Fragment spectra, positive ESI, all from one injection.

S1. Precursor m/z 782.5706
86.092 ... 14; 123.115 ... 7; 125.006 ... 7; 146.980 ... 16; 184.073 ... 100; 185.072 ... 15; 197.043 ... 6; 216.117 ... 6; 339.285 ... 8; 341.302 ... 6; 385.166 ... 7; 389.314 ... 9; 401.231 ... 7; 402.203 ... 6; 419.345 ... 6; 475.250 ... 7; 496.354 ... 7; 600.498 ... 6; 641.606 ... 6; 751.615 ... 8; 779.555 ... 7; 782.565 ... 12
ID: Probably PC 36:4, C44H80NO8P, as [M+H]+. Eluted at 7.7 min.
Peak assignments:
- 341.302 C21H41O3+
- 496.354 C28H51NO4P+
- 600.498 C38H66NO4+ (C6H15O4P lost)
- 782.565 precursor

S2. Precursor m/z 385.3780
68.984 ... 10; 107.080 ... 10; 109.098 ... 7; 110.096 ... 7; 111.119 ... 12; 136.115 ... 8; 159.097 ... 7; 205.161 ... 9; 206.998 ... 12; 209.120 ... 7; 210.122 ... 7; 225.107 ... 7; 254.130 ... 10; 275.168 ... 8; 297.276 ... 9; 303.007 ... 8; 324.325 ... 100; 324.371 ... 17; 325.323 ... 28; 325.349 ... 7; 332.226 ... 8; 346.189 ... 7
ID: Tentative composition C23H49N2O2+. A better scan would help confirm this. Eluted at 7.7 min.
Peak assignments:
- 107.080 C3H11N2O2+
- 110.096 C7H12N+
- 324.325 C21H42NO+ (C2H7NO lost)

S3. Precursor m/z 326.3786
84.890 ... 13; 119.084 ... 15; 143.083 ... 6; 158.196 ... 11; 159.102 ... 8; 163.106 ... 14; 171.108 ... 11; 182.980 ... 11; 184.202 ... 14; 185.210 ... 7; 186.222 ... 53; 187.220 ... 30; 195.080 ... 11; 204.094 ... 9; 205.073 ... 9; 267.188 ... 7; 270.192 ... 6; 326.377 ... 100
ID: Didecyl-dimethylammonium, CCCCCCCCCC[N+](C)(C)CCCCCCCCCC or a close isomer (C22H48N, [M]+). Eluted at 7.8 min.

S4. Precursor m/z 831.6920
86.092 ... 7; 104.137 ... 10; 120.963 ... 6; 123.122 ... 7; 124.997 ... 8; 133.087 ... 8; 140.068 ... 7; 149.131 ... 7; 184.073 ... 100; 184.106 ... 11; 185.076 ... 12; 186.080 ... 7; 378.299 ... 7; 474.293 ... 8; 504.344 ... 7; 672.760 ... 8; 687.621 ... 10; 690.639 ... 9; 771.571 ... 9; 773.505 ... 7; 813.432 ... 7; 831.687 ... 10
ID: C47H96N2O7P+; most likely C47H92NO7P as [M+NH4]+. No structure assigned. Eluted at 8.2 min.
Peak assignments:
- 378.299 C23H40NO3+
- 504.344 C26H51NO6P+
- 690.639 C44H84NO4+ (C3H12NO3P lost)
- 831.687 precursor

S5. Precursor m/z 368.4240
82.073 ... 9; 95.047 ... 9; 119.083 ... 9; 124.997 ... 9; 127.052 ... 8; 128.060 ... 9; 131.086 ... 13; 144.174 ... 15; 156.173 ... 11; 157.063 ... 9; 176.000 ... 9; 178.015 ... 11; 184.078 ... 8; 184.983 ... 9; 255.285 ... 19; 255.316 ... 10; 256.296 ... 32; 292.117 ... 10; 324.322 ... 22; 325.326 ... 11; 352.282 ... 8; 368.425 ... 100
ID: Tentative composition C25H54N+. A better scan would help confirm this. Eluted at 8.2 min.

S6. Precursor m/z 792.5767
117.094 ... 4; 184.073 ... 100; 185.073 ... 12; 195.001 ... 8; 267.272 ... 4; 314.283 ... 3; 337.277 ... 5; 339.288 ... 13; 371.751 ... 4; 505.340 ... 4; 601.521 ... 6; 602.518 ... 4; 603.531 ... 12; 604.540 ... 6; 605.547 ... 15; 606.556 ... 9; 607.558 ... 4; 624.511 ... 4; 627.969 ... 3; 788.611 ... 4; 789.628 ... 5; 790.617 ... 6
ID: Tentative composition C42H83NO10P+. Likely class: Glycerophospholipids. Eluted at 8.2 min.
Peak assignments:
- 339.288 C21H39O3+
- 601.521 C39H69O4+ (C3H14NO6P lost)
- 603.531 C39H71O4+ (C3H12NO6P lost)
- 604.540 C35H75NO4P+ (C7H8O6 lost)
- 605.547 C39H73O4+ (C3H10NO6P lost)
- 606.556 C35H77NO4P+ (C7H6O6 lost)

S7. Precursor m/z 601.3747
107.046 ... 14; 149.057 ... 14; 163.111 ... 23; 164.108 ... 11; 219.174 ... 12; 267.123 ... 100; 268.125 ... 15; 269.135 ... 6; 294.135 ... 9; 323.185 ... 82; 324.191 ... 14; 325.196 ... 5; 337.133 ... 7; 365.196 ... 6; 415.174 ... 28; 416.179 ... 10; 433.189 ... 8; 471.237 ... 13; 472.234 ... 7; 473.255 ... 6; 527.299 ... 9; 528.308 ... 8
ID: C35H53O8+; most likely C35H52O8 as [M+H]+. No structure assigned. Likely class: Benzene and substituted derivatives. Eluted at 8.5 min.
Peak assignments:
- 163.111 C11H15O+
- 219.174 C15H23O+
- 267.123 C14H19O5+
- 323.185 C18H27O5+
- 365.196 C20H29O6+
- 415.174 C23H27O7+ (C12H26O lost)
- 471.237 C27H35O7+ (C8H18O lost)
- 473.255 C27H37O7+ (C8H16O lost)
- 527.299 C31H43O7+ (C4H10O lost)
Structure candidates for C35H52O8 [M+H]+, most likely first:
- CC(C)(C)c1cc(CCC(=O)OCC(CO)(CO)COC(=O)CCc2cc(C(C)(C)C)c(O)c(C(C)(C)C)c2)ccc1O (in silico) 0.12
- something else 0.88

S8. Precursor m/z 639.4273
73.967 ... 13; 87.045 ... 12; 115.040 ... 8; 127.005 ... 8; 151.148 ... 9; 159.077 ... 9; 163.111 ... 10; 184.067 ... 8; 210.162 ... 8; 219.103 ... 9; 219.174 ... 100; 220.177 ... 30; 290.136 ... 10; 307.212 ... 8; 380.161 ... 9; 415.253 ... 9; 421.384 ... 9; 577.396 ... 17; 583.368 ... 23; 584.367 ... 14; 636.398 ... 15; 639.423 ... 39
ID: Tentative composition C39H59O7+. Another ion of the same compound would help confirm this. Eluted at 8.5 min.
Peak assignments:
- 87.045 C4H7O2+
- 151.148 C11H19+
- 163.111 C11H15O+
- 219.174 C15H23O+
- 307.212 C15H31O6+
- 421.384 C31H49+
- 584.367 C35H52O7+•
- 639.423 precursor

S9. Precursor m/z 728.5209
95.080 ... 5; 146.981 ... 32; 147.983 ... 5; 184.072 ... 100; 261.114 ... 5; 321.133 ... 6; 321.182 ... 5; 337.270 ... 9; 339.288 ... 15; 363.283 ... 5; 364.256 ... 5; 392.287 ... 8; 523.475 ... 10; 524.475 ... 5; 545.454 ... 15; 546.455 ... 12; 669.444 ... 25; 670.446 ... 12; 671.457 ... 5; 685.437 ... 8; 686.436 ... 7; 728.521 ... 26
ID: Probably PC 32:3, C40H74NO8P, as [M+H]+. Eluted at 9.0 min.
Peak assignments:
- 321.182 C15H30O5P+
- 339.288 C21H39O3+
- 545.454 C35H61O4+ (C5H14NO4P lost)
- 728.521 precursor

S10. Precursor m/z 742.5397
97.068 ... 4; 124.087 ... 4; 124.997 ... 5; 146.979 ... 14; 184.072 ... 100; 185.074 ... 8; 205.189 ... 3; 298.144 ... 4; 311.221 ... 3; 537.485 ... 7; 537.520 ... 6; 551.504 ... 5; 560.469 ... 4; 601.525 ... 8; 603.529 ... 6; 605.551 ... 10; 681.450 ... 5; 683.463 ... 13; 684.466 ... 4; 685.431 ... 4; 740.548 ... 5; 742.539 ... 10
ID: Tentative composition C41H77NO8P+. Likely class: Glycerophospholipids. Eluted at 9.0 min.
Peak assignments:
- 537.485 C34H65O4+
- 537.520 C35H69O3+
- 551.504 C35H67O4+ (C6H10NO4P lost)
- 605.551 C39H73O4+ (C2H4NO4P lost)
- 683.463 C38H68O8P+ (C3H9N lost)
- 742.539 precursor

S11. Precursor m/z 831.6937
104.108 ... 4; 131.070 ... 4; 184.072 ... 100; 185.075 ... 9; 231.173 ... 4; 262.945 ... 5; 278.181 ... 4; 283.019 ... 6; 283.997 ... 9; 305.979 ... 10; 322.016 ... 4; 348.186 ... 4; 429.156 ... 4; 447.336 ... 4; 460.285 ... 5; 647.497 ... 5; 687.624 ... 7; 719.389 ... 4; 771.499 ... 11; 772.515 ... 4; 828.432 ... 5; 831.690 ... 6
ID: Tentative composition C47H96N2O7P+. Eluted at 9.2 min.
Peak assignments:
- 647.497 C36H72O7P+ (C11H24N2 lost)
- 831.690 precursor

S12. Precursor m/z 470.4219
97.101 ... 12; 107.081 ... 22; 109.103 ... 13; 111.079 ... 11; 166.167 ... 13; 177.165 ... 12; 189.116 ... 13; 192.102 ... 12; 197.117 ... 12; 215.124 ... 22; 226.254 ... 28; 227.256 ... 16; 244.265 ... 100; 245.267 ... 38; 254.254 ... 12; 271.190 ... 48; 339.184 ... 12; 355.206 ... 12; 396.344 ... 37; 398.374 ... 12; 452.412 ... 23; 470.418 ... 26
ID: Tentative composition C28H56NO4+. A better scan would help confirm this. Eluted at 9.5 min.

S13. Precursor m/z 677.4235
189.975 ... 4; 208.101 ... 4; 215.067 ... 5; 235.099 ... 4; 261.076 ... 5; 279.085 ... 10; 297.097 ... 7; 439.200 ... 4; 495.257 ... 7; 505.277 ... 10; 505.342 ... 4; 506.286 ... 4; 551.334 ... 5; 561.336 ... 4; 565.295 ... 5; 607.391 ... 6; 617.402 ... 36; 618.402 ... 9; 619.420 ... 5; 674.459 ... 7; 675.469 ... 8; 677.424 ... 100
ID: Tentative composition C36H62NaO10+. Eluted at 9.7 min.
Peak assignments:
- 215.067 C11H12NaO3+
- 261.076 C14H13O5+
- 297.097 C14H17O7+
- 505.277 C26H42NaO8+ (C10H20O2 lost)
- 506.286 C26H43NaO8+•
- 561.336 C30H50NaO8+ (C6H12O2 lost)
- 565.295 C28H46NaO10+ (C8H16 lost)
- 617.402 C34H58NaO8+ (C2H4O2 lost)
- 677.424 precursor

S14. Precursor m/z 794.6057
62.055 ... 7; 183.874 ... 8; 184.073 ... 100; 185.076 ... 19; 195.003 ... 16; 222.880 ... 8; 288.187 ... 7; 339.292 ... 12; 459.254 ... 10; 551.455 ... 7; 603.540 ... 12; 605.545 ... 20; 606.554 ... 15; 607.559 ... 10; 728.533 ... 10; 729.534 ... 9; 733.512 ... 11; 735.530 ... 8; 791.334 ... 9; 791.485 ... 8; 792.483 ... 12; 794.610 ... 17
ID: C46H85NO7P+; most likely C46H84NO7P as [M+H]+. No structure assigned. Eluted at 10.0 min.
Peak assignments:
- 339.292 C24H37N+•
- 551.455 C34H64O3P+
- 606.554 C35H77NO4P+ (C11H8O3 lost)
- 728.533 C44H75NO5P+ (C2H10O2 lost)
- 735.530 C43H76O7P+ (C3H9N lost)
- 794.610 precursor

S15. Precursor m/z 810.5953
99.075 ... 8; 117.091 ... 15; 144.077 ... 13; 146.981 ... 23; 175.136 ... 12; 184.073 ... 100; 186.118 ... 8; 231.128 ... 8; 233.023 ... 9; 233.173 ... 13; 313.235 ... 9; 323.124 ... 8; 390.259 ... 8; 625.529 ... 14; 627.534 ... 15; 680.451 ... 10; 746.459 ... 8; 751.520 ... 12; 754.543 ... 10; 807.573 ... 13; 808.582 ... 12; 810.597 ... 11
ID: Probably PC 38:4, C46H84NO8P, as [M+H]+. Eluted at 10.2 min.
Peak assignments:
- 117.091 C6H13O2+
- 175.136 C12H17N+•
- 323.124 C13H24O7P+
- 625.529 C38H74O4P+ (C8H11NO4 lost)
- 627.534 C41H71O4+ (C5H14NO4P lost)
- 810.597 precursor

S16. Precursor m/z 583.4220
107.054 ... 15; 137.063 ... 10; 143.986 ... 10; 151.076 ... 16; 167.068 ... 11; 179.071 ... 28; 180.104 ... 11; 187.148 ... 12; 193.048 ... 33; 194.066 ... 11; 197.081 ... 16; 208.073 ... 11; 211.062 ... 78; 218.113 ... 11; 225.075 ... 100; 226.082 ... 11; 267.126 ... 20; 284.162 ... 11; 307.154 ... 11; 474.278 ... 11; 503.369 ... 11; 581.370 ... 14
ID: Tentative composition C33H59O8+. Another ion of the same compound would help confirm this. Eluted at 10.3 min.

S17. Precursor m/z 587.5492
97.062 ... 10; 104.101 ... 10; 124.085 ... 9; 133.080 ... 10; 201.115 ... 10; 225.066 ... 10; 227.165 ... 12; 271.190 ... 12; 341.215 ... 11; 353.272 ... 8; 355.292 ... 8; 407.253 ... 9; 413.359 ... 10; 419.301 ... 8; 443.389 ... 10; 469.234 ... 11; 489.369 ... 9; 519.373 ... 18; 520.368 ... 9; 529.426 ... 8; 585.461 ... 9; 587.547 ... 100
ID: Composition C36H72N2NaO2+; not identified further. Another ion of the same compound would help confirm this. Eluted at 10.5 min.

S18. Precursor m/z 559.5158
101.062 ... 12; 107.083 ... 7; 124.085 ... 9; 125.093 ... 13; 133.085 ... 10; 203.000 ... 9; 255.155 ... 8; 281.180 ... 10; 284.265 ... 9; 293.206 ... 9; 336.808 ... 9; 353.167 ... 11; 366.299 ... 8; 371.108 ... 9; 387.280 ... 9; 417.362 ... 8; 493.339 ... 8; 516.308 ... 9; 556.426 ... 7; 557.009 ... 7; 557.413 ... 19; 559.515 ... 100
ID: Composition C34H68N2NaO2+; not identified further. Another ion of the same compound would help confirm this. Eluted at 10.5 min.

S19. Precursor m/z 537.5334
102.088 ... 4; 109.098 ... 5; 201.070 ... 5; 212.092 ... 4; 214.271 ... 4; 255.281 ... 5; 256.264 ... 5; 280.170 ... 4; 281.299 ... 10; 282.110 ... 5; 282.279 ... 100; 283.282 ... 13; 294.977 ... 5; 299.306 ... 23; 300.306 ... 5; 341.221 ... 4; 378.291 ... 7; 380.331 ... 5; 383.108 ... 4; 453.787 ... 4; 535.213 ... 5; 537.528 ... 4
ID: Tentative composition C34H69N2O2+. A better scan would help confirm this. Eluted at 10.6 min.
Peak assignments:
- 256.264 C16H34NO+
- 282.279 C18H36NO+
- 299.306 C18H39N2O+
- 537.528 precursor
Structure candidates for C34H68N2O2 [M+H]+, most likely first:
- N-[2-(hexadecanoylamino)ethyl]hexadecanamide, CCCCCCCCCCCCCCCC(=O)NCCNC(=O)CCCCCCCCCCCCCCC 0.27
- 2-hexyl-N-[2-(2-hexyldecanoylamino)ethyl]decanamide, CCCCCCCCC(CCCCCC)C(=O)NCCNC(=O)C(CCCCCC)CCCCCCCC 0.03
- something else 0.70

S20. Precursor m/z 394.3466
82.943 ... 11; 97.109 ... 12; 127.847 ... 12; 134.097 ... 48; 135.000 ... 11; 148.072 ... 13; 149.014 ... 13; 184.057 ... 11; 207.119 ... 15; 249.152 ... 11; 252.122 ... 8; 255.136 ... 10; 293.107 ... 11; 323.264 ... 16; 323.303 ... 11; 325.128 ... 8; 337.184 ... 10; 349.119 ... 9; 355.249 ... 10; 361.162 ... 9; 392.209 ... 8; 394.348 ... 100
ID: Tentative composition C28H44N+. A better scan would help confirm this. Eluted at 10.6 min.

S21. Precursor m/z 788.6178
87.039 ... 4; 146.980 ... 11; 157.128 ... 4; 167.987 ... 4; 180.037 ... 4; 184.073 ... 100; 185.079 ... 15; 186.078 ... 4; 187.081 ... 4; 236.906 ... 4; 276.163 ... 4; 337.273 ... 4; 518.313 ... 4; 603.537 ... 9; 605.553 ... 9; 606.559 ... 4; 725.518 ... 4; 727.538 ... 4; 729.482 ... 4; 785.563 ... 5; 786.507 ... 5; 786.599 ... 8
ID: C44H87NO8P+; most likely C44H86NO8P as [M+H]+. No structure assigned. Likely class: Glycerophospholipids. Eluted at 10.7 min.

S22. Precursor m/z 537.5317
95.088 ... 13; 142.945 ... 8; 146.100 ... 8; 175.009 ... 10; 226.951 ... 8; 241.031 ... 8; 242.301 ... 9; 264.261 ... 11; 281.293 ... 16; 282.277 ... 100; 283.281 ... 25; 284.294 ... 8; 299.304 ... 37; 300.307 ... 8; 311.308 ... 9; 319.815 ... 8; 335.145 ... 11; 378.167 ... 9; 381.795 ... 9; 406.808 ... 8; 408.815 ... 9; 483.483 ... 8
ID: [M+H]+ of C34H68N2O2; a weak lead is N-[2-(hexadecanoylamino)ethyl]hexadecanamide, CCCCCCCCCCCCCCCC(=O)NCCNC(=O)CCCCCCCCCCCCCCC or something close to it. A better scan would help confirm this. Eluted at 11.0 min.
Peak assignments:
- 282.277 C18H36NO+
- 284.294 C18H38NO+
- 299.304 C18H39N2O+
Structure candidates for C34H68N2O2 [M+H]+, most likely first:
- N-[2-(hexadecanoylamino)ethyl]hexadecanamide, CCCCCCCCCCCCCCCC(=O)NCCNC(=O)CCCCCCCCCCCCCCC 0.53
- something else 0.47

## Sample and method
Organism or sample type: Homo sapiens
Mass spectrometer: maXis
Time: day -71
Material: sputum
Method: maXis
Clinical group: non-cystic fibrosis
Dataset: Rapid Response non-CF1
Keywords: sputum
